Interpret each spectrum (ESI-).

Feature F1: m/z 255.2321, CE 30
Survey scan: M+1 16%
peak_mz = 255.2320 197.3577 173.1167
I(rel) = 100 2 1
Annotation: Ion formula probably C16H31O2-. A better scan would help confirm this. Retention time: 12.6 min.

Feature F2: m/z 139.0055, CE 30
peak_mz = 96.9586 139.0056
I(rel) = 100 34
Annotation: C3H7O4S-; most likely C3H8O4S as [M-H]-. No structure assigned. Likely class: Organic sulfuric acids and derivatives. A better scan would help confirm this. (p = 0.90). Retention time: 12.6 min.
Candidates for C3H8O4S [M-H]-, with the chance of each: propan-2-yl hydrogen sulfate, CC(C)OS(=O)(=O)O: 0.21; propyl hydrogen sulfate, CCCOS(=O)(=O)O: 0.15; not listed: 0.64
Assigned peaks: m/z 139.0056 C3H7O4S- (precursor); m/z 96.9586 HO4S- loss of C3H6

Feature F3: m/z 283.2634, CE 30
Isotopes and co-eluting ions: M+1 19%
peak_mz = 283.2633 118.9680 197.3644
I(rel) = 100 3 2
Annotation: The ion is C18H35O2-. A better scan would help confirm this. Retention time: 12.6 min.

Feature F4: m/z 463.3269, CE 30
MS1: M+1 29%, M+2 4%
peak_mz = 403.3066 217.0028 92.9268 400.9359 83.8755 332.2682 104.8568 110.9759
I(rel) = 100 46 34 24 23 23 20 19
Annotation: Ion formula probably C24H47O8-. A better scan would help confirm this. Much of the strong signal is not assigned to this ion. Retention time: 12.6 min.

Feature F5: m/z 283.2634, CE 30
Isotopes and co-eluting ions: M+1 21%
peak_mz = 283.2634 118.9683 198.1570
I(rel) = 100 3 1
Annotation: The ion is C18H35O2-. A better scan would help confirm this. Retention time: 12.6 min.

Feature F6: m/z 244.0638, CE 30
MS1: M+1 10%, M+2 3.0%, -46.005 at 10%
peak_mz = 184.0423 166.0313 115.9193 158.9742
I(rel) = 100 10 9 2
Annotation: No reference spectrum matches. Formula candidates: C10H14NO4S- 0.88. Assuming C10H14NO4S-: peaks explained: 184.0423 C8H10NO2S-, 166.0313 C8H8NOS-. Losses from the precursor: C2H4O2 to 184.0423. Retention time: 12.7 min.

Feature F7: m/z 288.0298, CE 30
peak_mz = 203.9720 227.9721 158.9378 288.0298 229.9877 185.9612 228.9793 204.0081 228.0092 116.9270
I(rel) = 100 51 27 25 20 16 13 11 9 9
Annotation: Reads as inorganic or metal-containing ion. (p = 0.80) The spectrum may be mixed. Retention time: 12.7 min.

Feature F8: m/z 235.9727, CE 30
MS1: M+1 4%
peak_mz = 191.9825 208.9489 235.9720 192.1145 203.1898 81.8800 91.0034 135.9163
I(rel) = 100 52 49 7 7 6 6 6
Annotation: Reads as inorganic or metal-containing ion. (p = 0.80). Retention time: 12.7 min.

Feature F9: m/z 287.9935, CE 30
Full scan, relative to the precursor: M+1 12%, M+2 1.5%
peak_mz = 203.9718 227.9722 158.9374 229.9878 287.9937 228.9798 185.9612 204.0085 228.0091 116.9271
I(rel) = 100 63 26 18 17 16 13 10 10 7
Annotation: Reads as inorganic or metal-containing ion. (p = 0.80). Retention time: 12.7 min.

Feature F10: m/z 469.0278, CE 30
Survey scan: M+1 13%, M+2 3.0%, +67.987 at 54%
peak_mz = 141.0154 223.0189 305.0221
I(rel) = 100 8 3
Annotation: Probably not a sample metabolite as such: salt cluster ion, C12H18O12Na5-. (p = 0.52). Retention time: 12.7 min.

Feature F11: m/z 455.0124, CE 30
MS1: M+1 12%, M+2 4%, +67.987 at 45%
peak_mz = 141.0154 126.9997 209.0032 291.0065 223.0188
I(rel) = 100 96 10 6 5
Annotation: Probably not a sample metabolite as such: magnesium adduct ion, MgC16H15O12S-. (p = 0.65). Retention time: 12.7 min.

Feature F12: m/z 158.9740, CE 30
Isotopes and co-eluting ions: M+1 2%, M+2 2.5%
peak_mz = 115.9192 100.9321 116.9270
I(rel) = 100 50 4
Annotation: Reads as inorganic or metal-containing ion. (p = 0.80). Retention time: 12.7 min.

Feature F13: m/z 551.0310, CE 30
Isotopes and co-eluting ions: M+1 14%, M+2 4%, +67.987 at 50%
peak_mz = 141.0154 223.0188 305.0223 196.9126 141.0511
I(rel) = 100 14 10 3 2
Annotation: Probably not a sample metabolite as such: salt cluster ion, C14H21O14Na6-. (p = 0.94). Retention time: 12.7 min.

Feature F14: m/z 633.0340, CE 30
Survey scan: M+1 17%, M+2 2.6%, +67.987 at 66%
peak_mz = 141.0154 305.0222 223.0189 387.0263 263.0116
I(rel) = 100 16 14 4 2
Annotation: Probably not a sample metabolite as such: salt cluster ion, C16H24O16Na7-. (p = 0.73). Retention time: 12.7 min.

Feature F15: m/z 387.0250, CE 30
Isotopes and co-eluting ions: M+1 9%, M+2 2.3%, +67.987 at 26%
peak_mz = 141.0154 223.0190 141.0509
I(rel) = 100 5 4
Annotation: Probably not a sample metabolite as such: salt cluster ion, C10H15O10Na4-. (p = 0.79). Retention time: 12.7 min.

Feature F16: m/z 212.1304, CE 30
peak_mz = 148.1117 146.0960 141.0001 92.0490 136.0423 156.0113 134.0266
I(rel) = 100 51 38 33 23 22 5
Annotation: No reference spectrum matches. No formula scored well. The spectrum may be mixed. Retention time: 12.7 min.

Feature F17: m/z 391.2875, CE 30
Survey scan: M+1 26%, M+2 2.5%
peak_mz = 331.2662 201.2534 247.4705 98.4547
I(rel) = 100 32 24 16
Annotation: Ion formula probably C21H43O4S-. A better scan would help confirm this. (p = 0.75). Retention time: 12.7 min.
Candidates for C21H44O4S [M-H]-, with the chance of each: 3-octadecylsulfonylpropane-1,2-diol, CCCCCCCCCCCCCCCCCCS(=O)(=O)CC(O)CO: 0.14; not listed: 0.86
Assigned peaks: m/z 331.2662 C19H39O2S- loss of C2H4O2

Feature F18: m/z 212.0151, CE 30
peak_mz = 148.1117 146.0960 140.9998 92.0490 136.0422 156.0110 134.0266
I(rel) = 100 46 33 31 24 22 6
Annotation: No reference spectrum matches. No formula scored well. The spectrum may be mixed. Retention time: 12.7 min.

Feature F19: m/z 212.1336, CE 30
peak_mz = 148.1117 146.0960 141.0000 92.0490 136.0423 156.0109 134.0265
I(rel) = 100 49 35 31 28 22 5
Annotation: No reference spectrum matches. No formula scored well. The spectrum may be mixed. Retention time: 12.8 min.

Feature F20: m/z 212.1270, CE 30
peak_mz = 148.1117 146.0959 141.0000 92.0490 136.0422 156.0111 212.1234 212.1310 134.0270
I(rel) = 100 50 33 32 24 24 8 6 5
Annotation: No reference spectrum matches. No formula scored well. Losses from the precursor: CH2O2 + H2O to 148.1117. Retention time: 12.8 min.

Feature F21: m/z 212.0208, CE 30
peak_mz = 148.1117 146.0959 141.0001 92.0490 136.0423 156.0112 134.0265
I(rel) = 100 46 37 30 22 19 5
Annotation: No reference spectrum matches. No formula scored well. The spectrum may be mixed. Retention time: 12.8 min.

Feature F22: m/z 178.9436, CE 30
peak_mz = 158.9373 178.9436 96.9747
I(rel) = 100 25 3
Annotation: Reads as inorganic or metal-containing ion. (p = 0.80). Retention time: 12.8 min.

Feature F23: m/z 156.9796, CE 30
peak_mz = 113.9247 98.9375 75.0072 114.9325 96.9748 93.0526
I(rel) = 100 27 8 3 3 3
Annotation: Reads as inorganic or metal-containing ion. (p = 0.80) The spectrum may be mixed. Retention time: 12.8 min.

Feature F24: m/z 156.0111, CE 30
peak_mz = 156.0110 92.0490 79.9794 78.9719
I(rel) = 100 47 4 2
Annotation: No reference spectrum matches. Formula candidates: C6H6NO2S- 0.63. The first would be C6H7NO2S as [M-H]-. Retention time: 12.8 min.

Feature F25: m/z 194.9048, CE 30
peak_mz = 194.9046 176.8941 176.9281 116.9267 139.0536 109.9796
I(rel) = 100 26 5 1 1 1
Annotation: Reads as inorganic or metal-containing ion. (p = 0.80). Retention time: 13.0 min.

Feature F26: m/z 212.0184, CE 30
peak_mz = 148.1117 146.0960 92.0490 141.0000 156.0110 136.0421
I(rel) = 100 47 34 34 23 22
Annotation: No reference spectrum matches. No formula scored well. The spectrum may be mixed. Retention time: 13.0 min.

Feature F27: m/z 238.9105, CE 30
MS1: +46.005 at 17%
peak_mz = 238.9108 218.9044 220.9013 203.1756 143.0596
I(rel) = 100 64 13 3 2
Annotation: Reads as inorganic or metal-containing ion. (p = 0.65). Retention time: 13.0 min.

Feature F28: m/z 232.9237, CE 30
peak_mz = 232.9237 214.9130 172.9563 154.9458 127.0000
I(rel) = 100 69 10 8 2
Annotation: Reads as inorganic or metal-containing ion. (p = 0.80). Retention time: 13.0 min.

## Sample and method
Organism or sample type: Homo sapiens
Mass spectrometer: Thermo Q Exactive Plus Orbitrap
Time: time point 4
Material: jejunum lumen supernatant
Method: CSH, negative mode
Sample: factor: Time point 4
Data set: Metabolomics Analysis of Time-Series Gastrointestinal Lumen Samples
